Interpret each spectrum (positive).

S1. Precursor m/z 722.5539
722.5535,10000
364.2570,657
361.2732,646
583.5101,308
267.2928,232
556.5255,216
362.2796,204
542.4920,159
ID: Tentative composition C40H77NNaO8+. This scan alone may not settle the call. (p = 0.70). Observed at 12.2 min.
Fragment ions: 361.2732 C23H37O3+; 542.4920 C34H65NNaO2+; 556.5255 C34H70NO4+; 583.5101 C39H67O3+; 722.5535 C40H77NNaO8+ precursor

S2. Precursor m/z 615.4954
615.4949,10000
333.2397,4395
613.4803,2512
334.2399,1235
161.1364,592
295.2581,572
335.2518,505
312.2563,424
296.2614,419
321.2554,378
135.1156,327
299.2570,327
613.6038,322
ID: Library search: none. Formula candidates: C34H67N2O7+ (74% of fragment height). Low-mass fragments fit 135.1156 C10H15+. Observed at 12.2 min.

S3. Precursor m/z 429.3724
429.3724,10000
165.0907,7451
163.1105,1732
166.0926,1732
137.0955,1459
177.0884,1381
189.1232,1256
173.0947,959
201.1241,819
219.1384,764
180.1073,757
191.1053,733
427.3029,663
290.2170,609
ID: Composition C29H49O2+; not identified further. This scan alone may not settle the call. (p = 0.97). Observed at 12.2 min.
Fragment ions: 137.0955 C9H13O+; 163.1105 C11H15O+; 165.0907 C10H13O2+; 173.0947 C12H13O+; 191.1053 C12H15O2+; 219.1384 C14H19O2+; 429.3724 C29H49O2+ precursor

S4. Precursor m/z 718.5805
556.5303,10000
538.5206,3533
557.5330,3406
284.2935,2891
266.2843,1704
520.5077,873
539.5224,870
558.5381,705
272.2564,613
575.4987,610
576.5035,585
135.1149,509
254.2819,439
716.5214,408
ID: Tentatively the lipid HexCer 34:0;O3 (C40H79NO9, [M+H]+). (p = 0.57). Observed at 12.2 min.
Fragment ions: 266.2843 C18H36N+; 272.2564 C16H34NO2+; 284.2935 C18H38NO+; 520.5077 C34H66NO2+; 538.5206 C34H68NO3+; 556.5303 C34H70NO4+; 575.4987 C37H67O4+

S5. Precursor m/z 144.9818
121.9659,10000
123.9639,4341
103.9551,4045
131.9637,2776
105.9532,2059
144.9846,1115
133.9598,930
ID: Reads as inorganic or metal-containing ion. (p = 0.80). Observed at 12.3 min.

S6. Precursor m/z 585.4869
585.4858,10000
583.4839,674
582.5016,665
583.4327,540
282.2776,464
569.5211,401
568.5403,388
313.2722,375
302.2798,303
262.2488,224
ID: Composition C36H66NaO4+; not identified further. Another ion of the same compound would help confirm this. Observed at 12.3 min.

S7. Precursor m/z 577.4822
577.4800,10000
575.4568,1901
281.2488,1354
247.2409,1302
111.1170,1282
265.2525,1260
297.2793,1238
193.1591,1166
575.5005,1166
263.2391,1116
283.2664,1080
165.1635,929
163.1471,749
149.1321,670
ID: Tentative composition C36H65O5+. Observed at 12.3 min.

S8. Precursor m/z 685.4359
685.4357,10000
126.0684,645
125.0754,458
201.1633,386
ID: Composition C42H63NaO4P+; not identified further. Another ion of the same compound would help confirm this. Observed at 12.3 min.

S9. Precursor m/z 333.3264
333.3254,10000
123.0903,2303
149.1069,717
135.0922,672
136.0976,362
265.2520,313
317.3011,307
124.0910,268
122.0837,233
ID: Composition C22H41N2+; not identified further. This scan alone may not settle the call. Observed at 12.4 min.

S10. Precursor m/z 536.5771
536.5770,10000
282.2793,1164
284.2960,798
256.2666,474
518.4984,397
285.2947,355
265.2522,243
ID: Composition C36H74NO+; not identified further. This scan alone may not settle the call. Observed at 12.4 min.

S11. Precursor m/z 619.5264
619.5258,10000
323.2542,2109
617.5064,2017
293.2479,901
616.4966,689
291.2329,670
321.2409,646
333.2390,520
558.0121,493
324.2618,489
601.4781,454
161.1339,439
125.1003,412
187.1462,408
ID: Tentative composition C39H71O5+. This scan alone may not settle the call. Observed at 12.5 min.

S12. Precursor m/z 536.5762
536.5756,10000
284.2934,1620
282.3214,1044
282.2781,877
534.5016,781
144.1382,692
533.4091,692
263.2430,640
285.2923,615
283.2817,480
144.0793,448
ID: Tentatively N-octadecyloctadecanamide, CCCCCCCCCCCCCCCCCCNC(=O)CCCCCCCCCCCCCCCCC or a related isomer (C36H73NO, [M+H]+). Observed at 12.5 min.

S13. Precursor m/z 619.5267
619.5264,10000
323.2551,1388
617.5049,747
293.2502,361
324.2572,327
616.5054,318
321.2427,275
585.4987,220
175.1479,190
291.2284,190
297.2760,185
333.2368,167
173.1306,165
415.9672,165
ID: Tentative composition C39H71O5+. This scan alone may not settle the call. Observed at 12.5 min.

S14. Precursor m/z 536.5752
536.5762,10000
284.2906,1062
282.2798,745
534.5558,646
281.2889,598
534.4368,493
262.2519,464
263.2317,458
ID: Tentative composition C36H74NO+. This scan alone may not settle the call. Observed at 12.5 min.

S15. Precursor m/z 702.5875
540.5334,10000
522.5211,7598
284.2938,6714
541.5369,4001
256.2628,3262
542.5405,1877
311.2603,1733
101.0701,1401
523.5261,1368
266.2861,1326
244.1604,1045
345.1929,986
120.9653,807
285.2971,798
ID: Tentatively the lipid HexCer 34:0;O2 (C40H79NO8, [M+H]+). (p = 0.61). Observed at 12.5 min.
Fragment ions: 256.2628 C16H34NO+; 284.2938 C18H38NO+; 311.2603 C22H33N+•; 522.5211 C34H68NO2+; 540.5334 C34H70NO3+

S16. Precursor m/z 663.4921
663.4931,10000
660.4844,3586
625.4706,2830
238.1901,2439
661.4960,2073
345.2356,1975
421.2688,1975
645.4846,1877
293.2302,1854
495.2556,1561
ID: Composition C36H68N2NaO7+; not identified further. This scan alone may not settle the call. Observed at 12.5 min.

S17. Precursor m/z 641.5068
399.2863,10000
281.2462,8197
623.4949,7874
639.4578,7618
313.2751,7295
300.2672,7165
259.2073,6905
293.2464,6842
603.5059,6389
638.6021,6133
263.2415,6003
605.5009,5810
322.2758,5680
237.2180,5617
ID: Composition C36H69N2O7+; not identified further. This scan alone may not settle the call. Observed at 12.5 min.

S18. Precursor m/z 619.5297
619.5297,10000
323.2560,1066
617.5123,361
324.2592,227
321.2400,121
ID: Tentative composition C37H72NaO5+. (p = 0.57). Observed at 12.5 min.

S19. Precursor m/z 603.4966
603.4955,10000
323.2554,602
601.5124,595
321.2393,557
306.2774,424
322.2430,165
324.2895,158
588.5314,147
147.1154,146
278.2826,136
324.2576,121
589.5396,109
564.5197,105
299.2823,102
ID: Composition C36H68NaO5+; not identified further. This scan alone may not settle the call. Observed at 12.5 min.

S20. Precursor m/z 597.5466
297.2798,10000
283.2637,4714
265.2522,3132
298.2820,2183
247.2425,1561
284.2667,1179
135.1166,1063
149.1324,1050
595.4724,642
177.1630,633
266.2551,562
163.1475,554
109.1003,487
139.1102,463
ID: Likely formula C37H72O5 ([M+H]+, ion C37H73O5+). Observed at 12.5 min.

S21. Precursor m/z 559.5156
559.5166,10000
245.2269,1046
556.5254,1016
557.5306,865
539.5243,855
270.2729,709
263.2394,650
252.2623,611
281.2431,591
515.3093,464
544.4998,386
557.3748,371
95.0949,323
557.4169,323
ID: Composition C34H68N2NaO2+; not identified further. Another ion of the same compound would help confirm this. Observed at 12.7 min.

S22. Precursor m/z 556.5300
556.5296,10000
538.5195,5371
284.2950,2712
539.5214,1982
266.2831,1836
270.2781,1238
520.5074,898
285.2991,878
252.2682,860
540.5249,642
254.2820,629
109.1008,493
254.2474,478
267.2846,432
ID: Likely the lipid Cer 34:0;O3 (C34H69NO4, [M+H]+). (p = 0.84). Observed at 12.8 min.
Fragment ions: 109.1008 C8H13+; 252.2682 C17H34N+; 254.2474 C16H32NO+; 266.2831 C18H36N+; 270.2781 C17H36NO+; 284.2950 C18H38NO+; 520.5074 C34H66NO2+ loss of 2 H2O; 538.5195 C34H68NO3+ loss of H2O; 556.5296 C34H70NO4+ precursor

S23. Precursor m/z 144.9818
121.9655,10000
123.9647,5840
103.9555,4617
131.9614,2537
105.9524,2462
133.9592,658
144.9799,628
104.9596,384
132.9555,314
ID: Reads as inorganic or metal-containing ion. (p = 0.80). Observed at 12.8 min.

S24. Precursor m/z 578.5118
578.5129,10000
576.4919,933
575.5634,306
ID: Composition C34H69NNaO4+; not identified further. Another ion of the same compound would help confirm this. Observed at 12.8 min.

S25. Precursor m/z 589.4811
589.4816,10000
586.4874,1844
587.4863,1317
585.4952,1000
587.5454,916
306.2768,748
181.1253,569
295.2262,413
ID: Composition C35H66NaO5+; not identified further. This scan alone may not settle the call. Observed at 12.8 min.

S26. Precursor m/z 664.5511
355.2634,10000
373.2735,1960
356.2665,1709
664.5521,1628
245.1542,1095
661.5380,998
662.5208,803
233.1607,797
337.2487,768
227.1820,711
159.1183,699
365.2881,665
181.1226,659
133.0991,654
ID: Tentatively CCCCCCCCCCCCCCCC(=O)OC1CCC2(C)C(C1)CC(O)C1C2CC(O)C2(C)C(C(C)CCC(=O)O)CCC12 or a related isomer (C40H70O6, [M+NH4]+). Likely class: Steroids and steroid derivatives. (p = 0.52). Observed at 12.9 min.
Possible structures for C40H70O6 [M+NH4]+ (probability): CCCCCCCCCCCCCCCC(=O)OC1CCC2(C)C(C1)CC(O)C1C2CC(O)C2(C)C(C(C)CCC(=O)O)CCC12, p=31%; none of these, p=69%
Fragment ions: 181.1226 C11H17O2+; 245.1542 C16H21O2+; 355.2634 C24H35O2+; 365.2881 C19H41O6+; 664.5521 C40H74NO6+ precursor

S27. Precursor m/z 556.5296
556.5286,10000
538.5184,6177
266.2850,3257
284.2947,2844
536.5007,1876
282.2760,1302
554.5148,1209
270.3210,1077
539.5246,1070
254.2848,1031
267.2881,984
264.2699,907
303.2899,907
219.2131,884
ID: Likely formula C34H69NO4 ([M+H]+, ion C34H70NO4+). Likely class: Sphingolipids. (p = 0.94). Observed at 12.9 min.
Fragment ions: 254.2848 C17H36N+; 266.2850 C18H36N+; 284.2947 C18H38NO+; 303.2899 C18H39O3+; 538.5184 C34H68NO3+ loss of H2O; 556.5286 C34H70NO4+ precursor

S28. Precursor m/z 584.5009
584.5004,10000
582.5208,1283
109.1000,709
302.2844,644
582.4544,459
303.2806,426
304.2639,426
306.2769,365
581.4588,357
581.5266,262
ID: Composition C36H67NNaO3+; not identified further. Another ion of the same compound would help confirm this. Observed at 12.9 min.

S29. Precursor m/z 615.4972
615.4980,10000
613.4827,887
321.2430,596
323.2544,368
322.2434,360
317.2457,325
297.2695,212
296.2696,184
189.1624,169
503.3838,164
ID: Tentative composition C39H67O5+. Observed at 13.1 min.

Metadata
Species: Homo sapiens
Instrument: maXis
Study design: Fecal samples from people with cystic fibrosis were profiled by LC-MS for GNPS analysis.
Material: feces
Clinical group: cystic fibrosis
Study: CF Fecal study
Accession: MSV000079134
